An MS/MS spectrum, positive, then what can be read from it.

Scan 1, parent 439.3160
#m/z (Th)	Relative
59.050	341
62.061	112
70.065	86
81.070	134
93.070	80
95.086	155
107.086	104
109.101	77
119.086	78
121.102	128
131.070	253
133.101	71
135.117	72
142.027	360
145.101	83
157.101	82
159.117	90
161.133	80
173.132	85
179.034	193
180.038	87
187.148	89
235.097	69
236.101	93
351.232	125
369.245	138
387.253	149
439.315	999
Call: Tentative composition C24H43N2O5+. This ion alone may not settle the call. Estimated probability 0.59. It comes off at 3.7 min.
Peak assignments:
439.315 = C24H43N2O5+ (precursor)
235.097 = C13H15O4+
187.148 = C14H19+
179.034 = C9H7O4+
173.132 = C13H17+
161.133 = C12H17+
159.117 = C12H15+
157.101 = C12H13+
145.101 = C11H13+
142.027 = C6H6O4+•
135.117 = C10H15+
133.101 = C10H13+
131.070 = C6H11O3+
121.102 = C9H13+
119.086 = C9H11+
109.101 = C8H13+
107.086 = C8H11+
95.086 = C7H11+
93.070 = C7H9+
81.070 = C6H9+
70.065 = C4H8N+
62.061 = C2H8NO+
59.050 = C3H7O+

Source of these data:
Sample origin: Mus musculus
Instrument: Q Exactive
Study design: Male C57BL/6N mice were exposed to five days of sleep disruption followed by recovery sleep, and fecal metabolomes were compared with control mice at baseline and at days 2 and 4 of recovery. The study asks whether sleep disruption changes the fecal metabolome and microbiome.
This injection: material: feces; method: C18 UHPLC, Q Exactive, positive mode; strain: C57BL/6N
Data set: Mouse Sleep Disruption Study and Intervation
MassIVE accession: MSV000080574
